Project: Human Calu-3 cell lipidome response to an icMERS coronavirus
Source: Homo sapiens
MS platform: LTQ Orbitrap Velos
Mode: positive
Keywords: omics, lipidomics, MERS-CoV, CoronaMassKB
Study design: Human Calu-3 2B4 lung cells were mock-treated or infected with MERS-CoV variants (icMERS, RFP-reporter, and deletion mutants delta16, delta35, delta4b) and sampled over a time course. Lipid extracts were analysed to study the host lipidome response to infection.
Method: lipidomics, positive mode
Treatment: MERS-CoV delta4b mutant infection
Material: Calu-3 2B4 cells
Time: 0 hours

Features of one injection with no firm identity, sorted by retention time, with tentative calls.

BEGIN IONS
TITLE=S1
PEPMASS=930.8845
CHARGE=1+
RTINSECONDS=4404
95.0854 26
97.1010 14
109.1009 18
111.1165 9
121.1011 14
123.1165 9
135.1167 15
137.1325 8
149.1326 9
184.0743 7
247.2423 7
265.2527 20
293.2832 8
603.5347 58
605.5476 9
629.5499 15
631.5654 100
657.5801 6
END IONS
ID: Tentative composition C60H116NO5+. This ion alone may not settle the call.
Fragment ions: 631.5654 C41H75O4+; 605.5476 C39H73O4+; 603.5347 C39H71O4+; 293.2832 C20H37O+; 265.2527 C18H33O+; 247.2423 C18H31+; 149.1326 C11H17+; 137.1325 C10H17+; 135.1167 C10H15+; 123.1165 C9H15+; 121.1011 C9H13+; 111.1165 C8H15+; 109.1009 C8H13+; 97.1010 C7H13+; 95.0854 C7H11+

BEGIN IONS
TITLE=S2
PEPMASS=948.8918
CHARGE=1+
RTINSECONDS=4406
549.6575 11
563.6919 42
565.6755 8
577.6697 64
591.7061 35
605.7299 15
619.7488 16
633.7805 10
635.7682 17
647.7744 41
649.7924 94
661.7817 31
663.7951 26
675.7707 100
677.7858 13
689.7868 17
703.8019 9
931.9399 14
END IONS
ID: C60H118NO6+; most likely C60H114O6 as [M+NH4]+. No structure assigned.

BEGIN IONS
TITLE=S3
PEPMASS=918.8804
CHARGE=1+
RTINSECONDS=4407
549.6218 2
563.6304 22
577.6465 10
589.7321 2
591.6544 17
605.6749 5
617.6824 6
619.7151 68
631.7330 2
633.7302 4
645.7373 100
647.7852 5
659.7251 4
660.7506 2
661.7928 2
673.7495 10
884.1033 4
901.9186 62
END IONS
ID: Tentative composition C59H116NO5+. This scan alone may not settle the call.

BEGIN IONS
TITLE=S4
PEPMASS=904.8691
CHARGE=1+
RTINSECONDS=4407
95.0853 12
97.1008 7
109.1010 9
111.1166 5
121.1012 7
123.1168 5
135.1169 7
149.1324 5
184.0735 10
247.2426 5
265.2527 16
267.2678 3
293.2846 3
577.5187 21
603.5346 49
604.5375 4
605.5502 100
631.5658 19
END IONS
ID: Tentative composition C58H114NO5+. This scan alone may not settle the call.
Fragment ions: 605.5502 C39H73O4+; 577.5187 C37H69O4+; 265.2527 C18H33O+; 247.2426 C18H31+; 184.0735 C9H12O4+•; 149.1324 C11H17+; 135.1169 C10H15+; 123.1168 C9H15+; 121.1012 C9H13+; 111.1166 C8H15+; 109.1010 C8H13+; 97.1008 C7H13+; 95.0853 C7H11+

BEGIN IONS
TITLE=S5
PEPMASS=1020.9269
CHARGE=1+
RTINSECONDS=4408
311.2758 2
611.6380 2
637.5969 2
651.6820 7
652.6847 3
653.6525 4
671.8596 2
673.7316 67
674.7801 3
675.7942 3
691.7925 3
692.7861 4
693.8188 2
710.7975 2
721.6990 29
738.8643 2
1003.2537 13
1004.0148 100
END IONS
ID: Tentative composition C67H122NO5+. This scan alone may not settle the call.

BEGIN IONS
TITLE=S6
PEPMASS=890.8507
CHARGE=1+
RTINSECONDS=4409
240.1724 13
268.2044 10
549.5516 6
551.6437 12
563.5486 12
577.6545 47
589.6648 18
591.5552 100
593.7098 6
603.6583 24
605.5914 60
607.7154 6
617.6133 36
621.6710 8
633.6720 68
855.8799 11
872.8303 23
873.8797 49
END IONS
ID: Tentative composition C57H112NO5+.

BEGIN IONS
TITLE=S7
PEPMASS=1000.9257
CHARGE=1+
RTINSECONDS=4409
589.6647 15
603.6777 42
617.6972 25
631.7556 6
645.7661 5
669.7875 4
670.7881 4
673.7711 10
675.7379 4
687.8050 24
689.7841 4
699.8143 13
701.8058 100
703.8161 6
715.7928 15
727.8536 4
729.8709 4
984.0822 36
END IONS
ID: Ion formula C64H122NO6+; adduct and structure open. This scan alone may not settle the call.

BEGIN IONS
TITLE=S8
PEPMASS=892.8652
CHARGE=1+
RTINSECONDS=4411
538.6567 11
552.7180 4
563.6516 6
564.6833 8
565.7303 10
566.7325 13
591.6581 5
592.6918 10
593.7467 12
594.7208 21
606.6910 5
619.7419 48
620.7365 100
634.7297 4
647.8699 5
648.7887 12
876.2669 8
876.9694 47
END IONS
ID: Tentative composition C57H114NO5+. This scan alone may not settle the call.

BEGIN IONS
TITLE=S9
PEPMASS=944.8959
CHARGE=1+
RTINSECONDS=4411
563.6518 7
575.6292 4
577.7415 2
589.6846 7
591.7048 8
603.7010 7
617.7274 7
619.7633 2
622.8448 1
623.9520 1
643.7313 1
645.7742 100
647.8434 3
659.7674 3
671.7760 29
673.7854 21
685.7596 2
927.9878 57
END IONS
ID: Tentative composition C61H118NO5+. This scan alone may not settle the call.

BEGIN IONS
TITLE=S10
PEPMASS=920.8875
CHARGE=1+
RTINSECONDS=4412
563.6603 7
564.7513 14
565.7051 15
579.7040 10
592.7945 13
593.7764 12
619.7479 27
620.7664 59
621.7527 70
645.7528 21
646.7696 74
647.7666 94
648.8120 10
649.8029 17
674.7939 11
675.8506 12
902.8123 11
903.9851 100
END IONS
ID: Tentative composition C59H116NO5+. What was isolated is the M+2 isotope of that ion.

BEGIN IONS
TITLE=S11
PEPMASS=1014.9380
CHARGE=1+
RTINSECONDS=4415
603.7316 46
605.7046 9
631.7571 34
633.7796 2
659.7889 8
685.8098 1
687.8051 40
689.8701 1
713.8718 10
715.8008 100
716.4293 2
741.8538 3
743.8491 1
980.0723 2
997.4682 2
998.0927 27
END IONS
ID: Tentative composition C65H124NO6+. This scan alone may not settle the call.

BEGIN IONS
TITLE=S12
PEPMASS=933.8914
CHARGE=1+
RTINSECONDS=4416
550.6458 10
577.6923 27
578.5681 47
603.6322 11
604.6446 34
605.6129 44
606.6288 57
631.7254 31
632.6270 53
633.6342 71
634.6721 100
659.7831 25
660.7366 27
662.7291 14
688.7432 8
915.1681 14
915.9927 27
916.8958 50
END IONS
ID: Tentative composition C59H117N2O5+. This scan alone may not settle the call.

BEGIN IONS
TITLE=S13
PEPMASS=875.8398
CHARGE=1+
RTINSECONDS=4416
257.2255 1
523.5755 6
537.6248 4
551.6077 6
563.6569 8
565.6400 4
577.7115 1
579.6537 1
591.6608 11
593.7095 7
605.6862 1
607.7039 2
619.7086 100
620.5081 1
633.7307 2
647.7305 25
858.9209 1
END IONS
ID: C57H111O5+; most likely C57H110O5 as [M+H]+. No structure assigned. This scan alone may not settle the call.
Fragment ions: 619.7086 C44H91+

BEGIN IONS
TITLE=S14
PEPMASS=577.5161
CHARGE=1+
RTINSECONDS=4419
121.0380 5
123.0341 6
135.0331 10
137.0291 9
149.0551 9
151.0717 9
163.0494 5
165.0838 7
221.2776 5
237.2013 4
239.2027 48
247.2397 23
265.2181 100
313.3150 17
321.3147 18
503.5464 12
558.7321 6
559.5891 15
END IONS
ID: Ion formula C37H69O4+; adduct and structure open. This scan alone may not settle the call.

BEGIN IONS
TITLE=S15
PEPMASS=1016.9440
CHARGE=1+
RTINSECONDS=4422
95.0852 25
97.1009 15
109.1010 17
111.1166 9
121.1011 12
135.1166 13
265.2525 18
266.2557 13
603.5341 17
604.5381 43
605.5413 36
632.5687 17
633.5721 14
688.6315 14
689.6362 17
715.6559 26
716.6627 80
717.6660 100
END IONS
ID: Tentative composition C65H124NO6+. What was isolated is the M+2 isotope of that ion.

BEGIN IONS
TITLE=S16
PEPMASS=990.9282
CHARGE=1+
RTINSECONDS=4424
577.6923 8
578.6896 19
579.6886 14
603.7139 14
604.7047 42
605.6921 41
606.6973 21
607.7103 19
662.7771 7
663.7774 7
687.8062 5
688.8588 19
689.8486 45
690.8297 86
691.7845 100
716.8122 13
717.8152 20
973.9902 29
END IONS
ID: Tentative composition C63H122NO6+. What was isolated is the M+2 isotope of that ion.

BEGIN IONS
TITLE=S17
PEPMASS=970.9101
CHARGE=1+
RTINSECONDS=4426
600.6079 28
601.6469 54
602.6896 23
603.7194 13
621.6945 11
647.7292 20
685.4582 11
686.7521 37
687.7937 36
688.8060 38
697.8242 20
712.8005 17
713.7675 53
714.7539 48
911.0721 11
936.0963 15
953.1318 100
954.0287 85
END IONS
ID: Tentative composition C63H120NO5+. This scan alone may not settle the call.

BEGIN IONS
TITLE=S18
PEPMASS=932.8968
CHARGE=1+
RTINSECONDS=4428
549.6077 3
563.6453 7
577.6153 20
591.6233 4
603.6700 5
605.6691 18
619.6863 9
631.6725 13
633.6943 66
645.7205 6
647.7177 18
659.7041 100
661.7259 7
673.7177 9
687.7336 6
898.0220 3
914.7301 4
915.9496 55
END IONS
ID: Tentative composition C60H118NO5+.

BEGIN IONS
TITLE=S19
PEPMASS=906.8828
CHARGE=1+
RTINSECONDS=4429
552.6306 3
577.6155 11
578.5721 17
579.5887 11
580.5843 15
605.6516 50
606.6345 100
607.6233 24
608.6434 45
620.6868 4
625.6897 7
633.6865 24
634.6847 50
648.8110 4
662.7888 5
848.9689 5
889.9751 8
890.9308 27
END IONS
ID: Tentative composition C58H116NO5+. This scan alone may not settle the call.

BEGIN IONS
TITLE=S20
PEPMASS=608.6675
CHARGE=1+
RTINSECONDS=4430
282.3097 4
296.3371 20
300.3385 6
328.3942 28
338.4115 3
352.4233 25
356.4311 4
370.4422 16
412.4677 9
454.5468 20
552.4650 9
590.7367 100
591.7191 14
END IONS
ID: Ion formula C41H86NO+; adduct and structure open. This scan alone may not settle the call.

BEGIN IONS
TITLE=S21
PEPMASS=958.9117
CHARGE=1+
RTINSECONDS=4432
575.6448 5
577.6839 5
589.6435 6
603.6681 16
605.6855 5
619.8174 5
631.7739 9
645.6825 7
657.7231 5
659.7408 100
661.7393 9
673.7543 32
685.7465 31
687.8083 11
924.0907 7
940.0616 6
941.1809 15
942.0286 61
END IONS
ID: Tentative composition C62H120NO5+. This scan alone may not settle the call.
Fragment ions: 659.7408 C47H95+
Possible structures for C62H119NO5 [M+H]+ (probability): CCCCCCCCC=CCCCCCCCC(=O)OCCCCCCCCCCCCCCCCCCCCCCCCCC(=O)NC(CO)C(O)C=CCCCCCCCCCCCCC, p=0.09; CCCCCCCCC=CCCCCCCCCCC(=O)OCCCCCCCCCCCCCCCCCCCCCC(=O)NC(CO)C(O)C=CCCCCCCCCCCCCCCC, p=0.04; CCCCCCCCC=CCCCCCCCCCCCC(=O)OCCCCCCCCCCCCCCCCCC(=O)NC(CO)C(O)C=CCCCCCCCCCCCCCCCCC, p=0.03; CCCCCCCCCC=CCCCCCCCC(=O)OCCCCCCCCCCCCCCCCCCCCCCCC(=O)NC(CO)C(O)C=CCCCCCCCCCCCCCC, p=0.03; CCCCCCCCCC=CCCCCCCCCCC(=O)OCCCCCCCCCCCCCCCCCCCC(=O)NC(CO)C(O)C=CCCCCCCCCCCCCCCCC, p=0.03; other, p=0.78

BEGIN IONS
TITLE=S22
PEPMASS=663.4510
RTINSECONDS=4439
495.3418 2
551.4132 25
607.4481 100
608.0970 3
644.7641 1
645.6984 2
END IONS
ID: Ion formula C42H64O4P+; adduct and structure open. This scan alone may not settle the call. Much of the strong signal is not assigned to this ion.

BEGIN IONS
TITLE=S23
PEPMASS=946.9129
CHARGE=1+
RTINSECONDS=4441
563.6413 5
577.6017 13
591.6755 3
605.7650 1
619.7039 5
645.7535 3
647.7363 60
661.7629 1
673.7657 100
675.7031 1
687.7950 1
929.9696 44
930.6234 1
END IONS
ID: Tentative composition C61H120NO5+. This scan alone may not settle the call.

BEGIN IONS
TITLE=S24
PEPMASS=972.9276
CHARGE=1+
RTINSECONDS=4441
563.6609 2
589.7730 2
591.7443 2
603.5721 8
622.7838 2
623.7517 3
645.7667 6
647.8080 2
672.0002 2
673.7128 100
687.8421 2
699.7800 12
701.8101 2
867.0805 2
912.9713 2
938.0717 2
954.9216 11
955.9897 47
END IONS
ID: Ion formula C63H122NO5+; adduct and structure open.

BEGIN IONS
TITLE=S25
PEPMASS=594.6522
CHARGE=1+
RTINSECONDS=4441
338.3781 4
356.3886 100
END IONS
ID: Ion formula C40H84NO+; adduct and structure open. This scan alone may not settle the call.
Fragment ions: 356.3886 C23H50NO+; 338.3781 C23H48N+
